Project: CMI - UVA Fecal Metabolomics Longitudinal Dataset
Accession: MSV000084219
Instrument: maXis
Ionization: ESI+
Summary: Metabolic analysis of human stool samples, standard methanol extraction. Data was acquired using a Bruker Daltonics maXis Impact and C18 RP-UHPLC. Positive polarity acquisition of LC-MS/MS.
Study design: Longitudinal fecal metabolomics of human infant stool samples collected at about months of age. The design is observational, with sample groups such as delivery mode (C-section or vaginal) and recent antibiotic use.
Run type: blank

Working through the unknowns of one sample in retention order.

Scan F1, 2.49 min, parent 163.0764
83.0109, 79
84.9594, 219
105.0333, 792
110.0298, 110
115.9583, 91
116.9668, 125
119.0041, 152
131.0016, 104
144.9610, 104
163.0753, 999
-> Tentative composition C10H11O2+. A better scan would help confirm this.

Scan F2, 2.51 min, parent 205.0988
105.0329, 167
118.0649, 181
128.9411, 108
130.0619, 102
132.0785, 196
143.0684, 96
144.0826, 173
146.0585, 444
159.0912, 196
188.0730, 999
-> Ion formula C11H13N2O2+; adduct and structure open. A better scan would help confirm this.

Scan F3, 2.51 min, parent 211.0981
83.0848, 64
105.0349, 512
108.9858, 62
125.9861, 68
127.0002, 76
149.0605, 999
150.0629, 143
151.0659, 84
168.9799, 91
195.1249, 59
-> [M+H]+ of C11H14O4, probably 2-(2-Hydroxyethoxy)ethyl benzoate, O=C(OCCOCCO)c1ccccc1. Class: Benzene and substituted derivatives. A better scan would help confirm this. Confidence 0.70.
Possible structures for C11H14O4 [M+H]+ (probability): 2-(2-Hydroxyethoxy)ethyl benzoate, O=C(OCCOCCO)c1ccccc1, p=70% | not listed, p=30%
Assigned peaks: 149.0605 C9H9O2+ (loss of C2H6O2) | 83.0848 C6H11+

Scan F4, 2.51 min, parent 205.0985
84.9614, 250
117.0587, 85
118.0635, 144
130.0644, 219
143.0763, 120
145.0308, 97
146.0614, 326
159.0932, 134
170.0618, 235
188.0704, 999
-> Likely formula C11H12N2O2 ([M+H]+, ion C11H13N2O2+). A better scan would help confirm this. Confidence 0.79.
Possible structures for C11H12N2O2 [M+H]+ (probability): Tryptophan, NC(Cc1c[nH]c2ccccc12)C(=O)O, p=20% | 2-(1H-indol-3-ylmethylamino)acetic acid, O=C(O)CNCc1c[nH]c2ccccc12, p=4% | not listed, p=76%
Assigned peaks: 188.0704 C11H10NO2+ (loss of NH3) | 130.0644 C9H8N+ (loss of C2H5NO2)

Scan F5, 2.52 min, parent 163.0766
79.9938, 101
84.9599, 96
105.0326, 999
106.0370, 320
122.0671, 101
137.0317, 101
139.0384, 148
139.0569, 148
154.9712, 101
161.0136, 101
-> Ion formula C10H11O2+; adduct and structure open. A better scan would help confirm this.

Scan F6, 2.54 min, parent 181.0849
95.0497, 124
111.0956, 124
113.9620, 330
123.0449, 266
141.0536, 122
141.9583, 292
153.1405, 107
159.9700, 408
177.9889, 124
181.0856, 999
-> Tentative composition C10H13O3+. Another ion of the same compound would help confirm this.

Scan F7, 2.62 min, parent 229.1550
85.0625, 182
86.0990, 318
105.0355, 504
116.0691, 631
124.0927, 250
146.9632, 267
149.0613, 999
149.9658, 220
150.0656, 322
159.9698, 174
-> Ion formula C11H21N2O3+; adduct and structure open. A better scan would help confirm this. Some main peaks are unassigned, so the spectrum may be mixed.

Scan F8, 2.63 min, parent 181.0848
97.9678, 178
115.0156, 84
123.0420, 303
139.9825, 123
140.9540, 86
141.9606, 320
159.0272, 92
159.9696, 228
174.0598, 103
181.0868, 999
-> Tentative composition C10H13O3+. A better scan would help confirm this. Some main peaks are unassigned, so the spectrum may be mixed.

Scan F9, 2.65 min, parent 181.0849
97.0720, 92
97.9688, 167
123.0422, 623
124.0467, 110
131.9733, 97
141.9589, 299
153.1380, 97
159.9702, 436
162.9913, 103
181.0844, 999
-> Unassigned.

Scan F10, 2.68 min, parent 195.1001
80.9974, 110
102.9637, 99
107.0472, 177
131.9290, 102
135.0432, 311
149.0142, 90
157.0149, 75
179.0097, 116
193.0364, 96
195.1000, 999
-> Tentative composition C9H16NaO3+.

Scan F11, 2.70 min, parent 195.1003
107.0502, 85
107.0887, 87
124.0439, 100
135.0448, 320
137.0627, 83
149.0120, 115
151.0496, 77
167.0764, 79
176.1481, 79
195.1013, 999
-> Unknown.

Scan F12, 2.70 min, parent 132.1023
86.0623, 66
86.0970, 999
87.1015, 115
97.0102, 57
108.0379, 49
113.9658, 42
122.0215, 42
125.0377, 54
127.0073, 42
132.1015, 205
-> Tentatively Leucine, CC(C)CC(N)C(=O)O or a related isomer (C6H13NO2, [M+H]+). Class: Carboxylic acids and derivatives. A better scan would help confirm this. Confidence 0.57.
Possible structures for C6H13NO2 [M+H]+ (probability): Leucine, CC(C)CC(N)C(=O)O, p=57% | Isoleucine, CCC(C)C(N)C(=O)O, p=6% | not listed, p=37%
Assigned peaks: 132.1015 C6H14NO2+ precursor | 86.0970 C5H12N+ (loss of CH2O2)

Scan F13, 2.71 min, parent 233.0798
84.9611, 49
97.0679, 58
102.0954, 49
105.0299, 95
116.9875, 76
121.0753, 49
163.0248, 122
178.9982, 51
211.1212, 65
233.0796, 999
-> Tentative composition C11H14NaO4+. Another ion of the same compound would help confirm this.

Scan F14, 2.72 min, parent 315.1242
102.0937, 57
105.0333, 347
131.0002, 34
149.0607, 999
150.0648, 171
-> Tentatively Diethylene glycol dibenzoate, O=C(OCCOCCOC(=O)c1ccccc1)c1ccccc1 or a related isomer (C18H18O5, [M+H]+). A better scan would help confirm this. Confidence 0.51.
Possible structures for C18H18O5 [M+H]+ (probability): Diethylene glycol dibenzoate, O=C(OCCOCCOC(=O)c1ccccc1)c1ccccc1, p=35% | not listed, p=65%
Assigned peaks: 149.0607 C9H9O2+ | 105.0333 C7H5O+

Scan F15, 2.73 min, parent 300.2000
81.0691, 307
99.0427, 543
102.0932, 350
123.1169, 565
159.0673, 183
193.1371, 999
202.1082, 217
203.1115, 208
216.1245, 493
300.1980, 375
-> Fragments with one fitting formula: 123.1169 C9H15+, 81.0691 C6H9+.

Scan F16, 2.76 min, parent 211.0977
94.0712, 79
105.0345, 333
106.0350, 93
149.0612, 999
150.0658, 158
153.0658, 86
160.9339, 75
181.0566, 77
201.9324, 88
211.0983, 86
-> Ion formula C11H15O4+; adduct and structure open. A better scan would help confirm this. Some main peaks are unassigned, so the spectrum may be mixed.

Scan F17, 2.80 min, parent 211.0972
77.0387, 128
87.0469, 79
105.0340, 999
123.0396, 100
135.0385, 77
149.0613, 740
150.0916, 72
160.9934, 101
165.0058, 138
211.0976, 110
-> Likely formula C11H14O4 ([M+H]+, ion C11H15O4+). Class: Benzene and substituted derivatives. Confidence 0.87.
Possible structures for C11H14O4 [M+H]+ (probability): 2-(2-Hydroxyethoxy)ethyl benzoate, O=C(OCCOCCO)c1ccccc1, p=38% | 2-(methoxymethoxy)ethyl benzoate, COCOCCOC(=O)c1ccccc1, p=16% | not listed, p=46%
Assigned peaks: 211.0976 C11H15O4+ precursor | 105.0340 C7H5O+ | 77.0387 C6H5+

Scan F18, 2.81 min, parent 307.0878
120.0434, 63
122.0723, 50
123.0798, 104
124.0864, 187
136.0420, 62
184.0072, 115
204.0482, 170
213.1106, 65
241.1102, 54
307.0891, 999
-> Not annotated.

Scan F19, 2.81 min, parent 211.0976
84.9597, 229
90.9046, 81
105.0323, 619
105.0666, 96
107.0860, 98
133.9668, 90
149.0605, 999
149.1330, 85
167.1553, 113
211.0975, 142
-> Tentative composition C11H15O4+. Class: Benzene and substituted derivatives. Confidence 0.58.
Possible structures for C11H14O4 [M+H]+ (probability): 2-(2-Hydroxyethoxy)ethyl benzoate, O=C(OCCOCCO)c1ccccc1, p=38% | 2-(methoxymethoxy)ethyl benzoate, COCOCCOC(=O)c1ccccc1, p=5% | not listed, p=57%
Assigned peaks: 211.0975 C11H15O4+ precursor | 149.0605 C9H9O2+ (loss of C2H6O2) | 107.0860 C8H11+

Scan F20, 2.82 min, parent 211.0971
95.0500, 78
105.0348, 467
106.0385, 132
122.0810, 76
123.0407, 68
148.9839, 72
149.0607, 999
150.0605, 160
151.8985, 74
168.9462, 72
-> [M+H]+ of C11H14O4, probably 2-(2-Hydroxyethoxy)ethyl benzoate, O=C(OCCOCCO)c1ccccc1. Class: Benzene and substituted derivatives. A better scan would help confirm this. Confidence 0.71.
Possible structures for C11H14O4 [M+H]+ (probability): 2-(2-Hydroxyethoxy)ethyl benzoate, O=C(OCCOCCO)c1ccccc1, p=71% | not listed, p=29%
Assigned peaks: 149.0607 C9H9O2+ (loss of C2H6O2) | 95.0500 C6H7O+

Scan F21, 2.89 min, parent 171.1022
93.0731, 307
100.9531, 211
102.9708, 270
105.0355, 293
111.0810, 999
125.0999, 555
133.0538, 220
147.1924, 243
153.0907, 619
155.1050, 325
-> Likely formula C9H14O3 ([M+H]+, ion C9H15O3+). Some main peaks are unassigned, so the spectrum may be mixed.

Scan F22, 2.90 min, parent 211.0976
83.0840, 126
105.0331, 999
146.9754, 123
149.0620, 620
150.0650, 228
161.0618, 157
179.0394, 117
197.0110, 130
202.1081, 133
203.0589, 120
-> Ion formula C11H15O4+; adduct and structure open. A better scan would help confirm this. Some main peaks are unassigned, so the spectrum may be mixed.

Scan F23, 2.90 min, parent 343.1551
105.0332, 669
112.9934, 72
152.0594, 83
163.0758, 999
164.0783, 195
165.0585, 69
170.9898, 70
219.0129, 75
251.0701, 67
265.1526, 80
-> [M+H]+ of C20H22O5; probably Di(propylene glycol) dibenzoate, CC(COCC(C)OC(=O)c1ccccc1)OC(=O)c1ccccc1 or a near isomer. Confidence 0.75.
Possible structures for C20H22O5 [M+H]+ (probability): Di(propylene glycol) dibenzoate, CC(COCC(C)OC(=O)c1ccccc1)OC(=O)c1ccccc1, p=41% | 2-(2-benzoyloxypropoxy)propyl benzoate, CC(COC(=O)c1ccccc1)OCC(C)OC(=O)c1ccccc1, p=23% | 3-(3-benzoyloxypropoxy)propyl benzoate, O=C(OCCCOCCCOC(=O)c1ccccc1)c1ccccc1, p=9% | not listed, p=27%
Assigned peaks: 163.0758 C10H11O2+ | 105.0332 C7H5O+

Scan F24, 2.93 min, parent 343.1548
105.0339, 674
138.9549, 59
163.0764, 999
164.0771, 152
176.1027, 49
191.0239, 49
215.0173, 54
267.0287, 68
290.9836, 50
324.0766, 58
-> [M+H]+ of C20H22O5; probably Di(propylene glycol) dibenzoate, CC(COCC(C)OC(=O)c1ccccc1)OC(=O)c1ccccc1 or a near isomer. Confidence 0.74.
Possible structures for C20H22O5 [M+H]+ (probability): Di(propylene glycol) dibenzoate, CC(COCC(C)OC(=O)c1ccccc1)OC(=O)c1ccccc1, p=41% | 2-(2-benzoyloxypropoxy)propyl benzoate, CC(COC(=O)c1ccccc1)OCC(C)OC(=O)c1ccccc1, p=25% | 3-(3-benzoyloxypropoxy)propyl benzoate, O=C(OCCCOCCCOC(=O)c1ccccc1)c1ccccc1, p=11% | not listed, p=23%
Assigned peaks: 163.0764 C10H11O2+ | 105.0339 C7H5O+

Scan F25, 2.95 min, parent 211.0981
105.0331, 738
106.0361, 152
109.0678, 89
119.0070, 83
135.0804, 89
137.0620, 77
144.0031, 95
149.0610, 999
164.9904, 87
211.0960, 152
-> Ion formula C11H15O4+; adduct and structure open. A better scan would help confirm this.

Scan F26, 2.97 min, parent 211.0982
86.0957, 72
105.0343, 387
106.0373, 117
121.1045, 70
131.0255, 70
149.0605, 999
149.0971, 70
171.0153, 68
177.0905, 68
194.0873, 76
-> [M+H]+ of C11H14O4; best candidate, uncertain: 2-(2-Hydroxyethoxy)ethyl benzoate, O=C(OCCOCCO)c1ccccc1. Class: Benzene and substituted derivatives. A better scan would help confirm this. Confidence 0.68.
Possible structures for C11H14O4 [M+H]+ (probability): 2-(2-Hydroxyethoxy)ethyl benzoate, O=C(OCCOCCO)c1ccccc1, p=68% | not listed, p=32%
Assigned peaks: 149.0971 C10H13O+ (loss of CH2O3) | 149.0605 C9H9O2+ (loss of C2H6O2) | 105.0343 C7H5O+

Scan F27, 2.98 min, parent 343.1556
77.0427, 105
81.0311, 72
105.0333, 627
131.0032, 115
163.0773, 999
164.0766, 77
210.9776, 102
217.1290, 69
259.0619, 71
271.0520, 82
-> Ion formula C20H23O5+; adduct and structure open. Some main peaks are unassigned, so the spectrum may be mixed.

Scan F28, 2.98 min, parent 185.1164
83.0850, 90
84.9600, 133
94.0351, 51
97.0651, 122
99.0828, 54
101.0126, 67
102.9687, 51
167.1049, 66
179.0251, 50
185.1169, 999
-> Tentative composition C10H17O3+. A better scan would help confirm this.

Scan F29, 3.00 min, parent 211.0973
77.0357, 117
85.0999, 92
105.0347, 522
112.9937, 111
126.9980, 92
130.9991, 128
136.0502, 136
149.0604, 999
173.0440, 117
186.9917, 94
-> Ion formula C11H15O4+; adduct and structure open. A better scan would help confirm this.

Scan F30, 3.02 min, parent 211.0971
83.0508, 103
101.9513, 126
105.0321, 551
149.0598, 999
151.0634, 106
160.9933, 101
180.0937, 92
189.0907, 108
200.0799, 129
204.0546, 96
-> Likely formula C11H14O4 ([M+H]+, ion C11H15O4+).

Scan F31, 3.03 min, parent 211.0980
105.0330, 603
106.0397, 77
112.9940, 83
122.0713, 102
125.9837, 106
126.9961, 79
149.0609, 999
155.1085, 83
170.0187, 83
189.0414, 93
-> Tentative composition C11H15O4+. A better scan would help confirm this.

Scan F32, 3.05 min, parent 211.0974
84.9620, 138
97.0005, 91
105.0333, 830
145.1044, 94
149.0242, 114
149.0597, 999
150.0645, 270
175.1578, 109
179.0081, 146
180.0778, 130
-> Likely formula C11H14O4 ([M+H]+, ion C11H15O4+). A better scan would help confirm this. Confidence 0.86.
Possible structures for C11H14O4 [M+H]+ (probability): 2-(2-Hydroxyethoxy)ethyl benzoate, O=C(OCCOCCO)c1ccccc1, p=31% | 2-(methoxymethoxy)ethyl benzoate, COCOCCOC(=O)c1ccccc1, p=16% | not listed, p=53%
Assigned peaks: 180.0778 C10H12O3+• | 149.0597 C9H9O2+ (loss of C2H6O2) | 149.0242 C8H5O3+ (loss of C3H10O) | 105.0333 C7H5O+

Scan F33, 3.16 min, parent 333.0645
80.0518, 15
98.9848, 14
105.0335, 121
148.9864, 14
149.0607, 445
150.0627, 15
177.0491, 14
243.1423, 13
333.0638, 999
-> [M+Na]+ of C12H14N4O4S; probably Sulfadimethoxine, COc1cc(NS(=O)(=O)c2ccc(N)cc2)nc(OC)n1 or a near isomer. Another ion of the same compound would help confirm this. Confidence 0.77.
Assigned peaks: 333.0638 C12H14N4NaO4S+ precursor | 149.0607 C9H9O2+ | 105.0335 C7H5O+

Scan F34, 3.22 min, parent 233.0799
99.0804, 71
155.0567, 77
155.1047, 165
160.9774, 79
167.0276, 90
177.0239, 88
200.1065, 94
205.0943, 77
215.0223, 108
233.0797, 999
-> Tentative composition C11H14NaO4+. A better scan would help confirm this.
